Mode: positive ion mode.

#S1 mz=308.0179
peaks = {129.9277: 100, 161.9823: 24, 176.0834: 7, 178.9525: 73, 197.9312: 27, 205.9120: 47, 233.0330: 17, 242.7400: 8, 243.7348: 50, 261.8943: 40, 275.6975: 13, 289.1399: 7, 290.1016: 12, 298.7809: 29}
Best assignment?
Reads as inorganic or metal-containing ion. Confidence 0.65. The spectrum may be mixed. RT 22.4 min. Energy setting: 35.

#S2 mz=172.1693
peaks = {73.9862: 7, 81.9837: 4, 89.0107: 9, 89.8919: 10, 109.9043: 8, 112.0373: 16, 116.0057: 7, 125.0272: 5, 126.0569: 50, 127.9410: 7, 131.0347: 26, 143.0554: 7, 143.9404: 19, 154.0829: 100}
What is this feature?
Ion formula probably C10H22NO+. A better scan would help confirm this. Some main peaks are unassigned, so the spectrum may be mixed. RT 22.7 min. Energy setting: 35.

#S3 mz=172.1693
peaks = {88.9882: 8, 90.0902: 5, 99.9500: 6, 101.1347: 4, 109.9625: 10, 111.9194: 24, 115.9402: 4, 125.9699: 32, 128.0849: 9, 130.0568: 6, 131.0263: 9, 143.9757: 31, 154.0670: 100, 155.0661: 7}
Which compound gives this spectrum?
Ion formula probably C10H22NO+. A better scan would help confirm this. Some main peaks are unassigned, so the spectrum may be mixed. RT 22.7 min. Energy setting: 35.

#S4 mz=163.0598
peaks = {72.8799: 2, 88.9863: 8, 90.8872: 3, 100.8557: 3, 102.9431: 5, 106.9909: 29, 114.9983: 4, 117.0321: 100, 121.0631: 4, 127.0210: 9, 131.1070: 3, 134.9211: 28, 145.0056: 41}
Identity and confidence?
Ion formula probably C6H11O5+. A better scan would help confirm this. Some main peaks are unassigned, so the spectrum may be mixed. The spectrum may be mixed. RT 22.8 min. Energy setting: 35.

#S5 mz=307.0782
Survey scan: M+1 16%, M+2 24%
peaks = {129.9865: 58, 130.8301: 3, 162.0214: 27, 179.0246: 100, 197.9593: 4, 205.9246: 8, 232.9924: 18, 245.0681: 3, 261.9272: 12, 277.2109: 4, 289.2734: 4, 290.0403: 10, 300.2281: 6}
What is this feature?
Tentative formulas, best first: C11H19N2O4S2+, score 0.36. RT 22.9 min. Energy setting: 35.

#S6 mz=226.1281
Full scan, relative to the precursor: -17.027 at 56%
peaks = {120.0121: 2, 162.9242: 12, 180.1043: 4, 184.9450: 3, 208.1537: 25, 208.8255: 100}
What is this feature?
Ion formula probably C8H20NO6+. Another ion of the same compound would help confirm this. Some main peaks are unassigned, so the spectrum may be mixed. RT 22.9 min. Energy setting: 35.

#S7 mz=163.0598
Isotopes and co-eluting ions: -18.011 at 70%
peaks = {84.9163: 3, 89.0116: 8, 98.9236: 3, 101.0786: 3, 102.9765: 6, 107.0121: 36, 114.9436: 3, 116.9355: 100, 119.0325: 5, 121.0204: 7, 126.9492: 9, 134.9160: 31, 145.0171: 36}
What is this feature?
Ion formula probably C6H11O5+. Some main peaks are unassigned, so the spectrum may be mixed. RT 23.2 min. Energy setting: 35.

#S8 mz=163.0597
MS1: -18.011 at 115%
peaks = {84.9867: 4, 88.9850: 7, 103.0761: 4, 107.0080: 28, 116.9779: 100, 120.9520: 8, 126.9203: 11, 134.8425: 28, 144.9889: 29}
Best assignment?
Ion formula probably C6H11O5+. A better scan would help confirm this. Some main peaks are unassigned, so the spectrum may be mixed. RT 23.2 min. Energy setting: 35.

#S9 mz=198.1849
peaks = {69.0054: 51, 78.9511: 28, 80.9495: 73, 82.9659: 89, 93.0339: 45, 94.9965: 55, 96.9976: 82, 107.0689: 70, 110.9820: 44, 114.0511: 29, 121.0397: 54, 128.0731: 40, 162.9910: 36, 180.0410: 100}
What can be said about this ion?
Not annotated. The spectrum may be mixed. RT 23.3 min. Energy setting: 35.

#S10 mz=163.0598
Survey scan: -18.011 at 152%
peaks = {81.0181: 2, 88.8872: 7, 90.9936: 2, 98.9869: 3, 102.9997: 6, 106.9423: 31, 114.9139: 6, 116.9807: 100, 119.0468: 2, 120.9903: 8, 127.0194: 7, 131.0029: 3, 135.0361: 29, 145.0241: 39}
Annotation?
Ion formula probably C6H11O5+. Another ion of the same compound would help confirm this. Some main peaks are unassigned, so the spectrum may be mixed. RT 23.6 min. Energy setting: 35.

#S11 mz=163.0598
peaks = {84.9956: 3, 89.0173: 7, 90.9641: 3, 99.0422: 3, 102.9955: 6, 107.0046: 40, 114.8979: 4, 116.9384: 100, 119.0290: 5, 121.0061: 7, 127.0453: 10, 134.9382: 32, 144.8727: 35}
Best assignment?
Ion formula probably C6H11O5+. Another ion of the same compound would help confirm this. Some main peaks are unassigned, so the spectrum may be mixed. The spectrum may be mixed. RT 23.7 min. Energy setting: 35.

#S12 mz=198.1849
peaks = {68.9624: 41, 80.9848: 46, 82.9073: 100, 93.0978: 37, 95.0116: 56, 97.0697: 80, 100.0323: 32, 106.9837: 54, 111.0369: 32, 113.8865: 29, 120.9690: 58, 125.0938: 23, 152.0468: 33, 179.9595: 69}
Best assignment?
Ion formula probably C12H24NO+. Some main peaks are unassigned, so the spectrum may be mixed. RT 23.7 min. Energy setting: 35.

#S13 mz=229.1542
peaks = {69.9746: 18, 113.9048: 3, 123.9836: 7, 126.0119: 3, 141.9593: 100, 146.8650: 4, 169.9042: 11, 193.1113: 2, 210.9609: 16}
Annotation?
Ion formula probably C11H21N2O3+. A better scan would help confirm this. Some main peaks are unassigned, so the spectrum may be mixed. RT 23.8 min. Energy setting: 35.

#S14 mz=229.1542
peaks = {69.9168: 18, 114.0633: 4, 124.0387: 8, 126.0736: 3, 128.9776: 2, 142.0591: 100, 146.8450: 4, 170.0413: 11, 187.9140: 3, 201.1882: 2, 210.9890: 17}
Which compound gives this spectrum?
Ion formula probably C11H21N2O3+. A better scan would help confirm this. Some main peaks are unassigned, so the spectrum may be mixed. RT 23.9 min. Energy setting: 35.

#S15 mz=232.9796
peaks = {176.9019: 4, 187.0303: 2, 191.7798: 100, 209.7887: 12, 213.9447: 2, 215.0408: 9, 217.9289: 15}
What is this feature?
Reads as inorganic or metal-containing ion. Confidence 0.80. RT 24.0 min. Energy setting: 35.

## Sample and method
Listed for the study as a whole: Petroselinum crispum, blank sample
Mass spectrometer: LTQ-FT (Thermo Fisher Scientific)
Sample: organism: Petroselinum crispum; treatment: greenhouse grown, 34S labeled; cultivar: Paramount; tissue: shoot
Project: LC-MS analysis of parsley
